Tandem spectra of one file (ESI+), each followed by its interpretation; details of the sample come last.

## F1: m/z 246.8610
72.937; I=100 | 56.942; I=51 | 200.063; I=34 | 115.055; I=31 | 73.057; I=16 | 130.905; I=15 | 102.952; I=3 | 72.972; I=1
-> Likely inorganic or metal-containing ion. It comes off at 3.1 min.

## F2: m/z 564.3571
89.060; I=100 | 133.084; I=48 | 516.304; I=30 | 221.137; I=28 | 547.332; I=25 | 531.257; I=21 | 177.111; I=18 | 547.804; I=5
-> Ion formula C24H54NO13+; adduct and structure open. This scan alone may not settle the call. It comes off at 3.1 min.
Fragment ions: m/z 547.332 C24H51O13+ | m/z 516.304 C22H46NO12+ | m/z 89.060 C4H9O2+

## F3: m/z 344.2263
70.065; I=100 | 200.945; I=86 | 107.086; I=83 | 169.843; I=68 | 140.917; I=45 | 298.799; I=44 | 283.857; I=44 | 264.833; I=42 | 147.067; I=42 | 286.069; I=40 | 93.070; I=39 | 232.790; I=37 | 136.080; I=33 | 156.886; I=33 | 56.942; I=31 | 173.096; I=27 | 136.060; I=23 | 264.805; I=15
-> Low-mass fragments fit 107.086 C8H11+, 93.070 C7H9+, 70.065 C4H8N+. It comes off at 3.1 min.

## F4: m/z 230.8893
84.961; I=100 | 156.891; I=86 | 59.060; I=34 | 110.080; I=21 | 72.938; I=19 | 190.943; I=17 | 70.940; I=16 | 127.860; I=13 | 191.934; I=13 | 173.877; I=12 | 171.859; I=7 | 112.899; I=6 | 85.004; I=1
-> Likely inorganic or metal-containing ion. It comes off at 3.1 min.

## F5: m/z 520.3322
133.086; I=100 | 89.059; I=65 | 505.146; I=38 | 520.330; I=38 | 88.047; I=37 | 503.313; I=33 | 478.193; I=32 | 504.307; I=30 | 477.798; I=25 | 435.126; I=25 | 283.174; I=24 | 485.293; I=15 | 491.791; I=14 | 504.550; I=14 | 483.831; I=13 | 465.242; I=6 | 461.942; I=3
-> [M+NH4]+ of C22H46O12: undecaethylene glycol, OCCOCCOCCOCCOCCOCCOCCOCCOCCOCCOCCO. It comes off at 3.1 min.

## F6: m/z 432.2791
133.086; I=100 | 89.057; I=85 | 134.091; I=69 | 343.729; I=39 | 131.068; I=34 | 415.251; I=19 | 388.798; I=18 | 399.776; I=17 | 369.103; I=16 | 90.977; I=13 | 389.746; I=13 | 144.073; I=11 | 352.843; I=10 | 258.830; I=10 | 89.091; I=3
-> Best ion formula, uncertain: C18H42NO10+. This scan alone may not settle the call. Some main peaks are unassigned, so the spectrum may be mixed. It comes off at 3.1 min.

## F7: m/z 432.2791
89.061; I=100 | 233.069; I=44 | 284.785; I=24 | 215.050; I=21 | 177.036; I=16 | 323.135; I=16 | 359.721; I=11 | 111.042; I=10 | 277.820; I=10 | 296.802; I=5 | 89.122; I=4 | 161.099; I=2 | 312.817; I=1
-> Best ion formula, uncertain: C18H42NO10+. This scan alone may not settle the call. It comes off at 3.1 min.

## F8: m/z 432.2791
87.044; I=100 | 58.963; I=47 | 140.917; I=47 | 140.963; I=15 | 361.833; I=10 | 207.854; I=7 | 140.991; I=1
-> Best ion formula, uncertain: C18H42NO10+. This scan alone may not settle the call. Some main peaks are unassigned, so the spectrum may be mixed. It comes off at 3.1 min.

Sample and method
Organism or sample type: Tolypocladium inflatum
Instrument: 6545 Q-TOF LC/MS
Preparation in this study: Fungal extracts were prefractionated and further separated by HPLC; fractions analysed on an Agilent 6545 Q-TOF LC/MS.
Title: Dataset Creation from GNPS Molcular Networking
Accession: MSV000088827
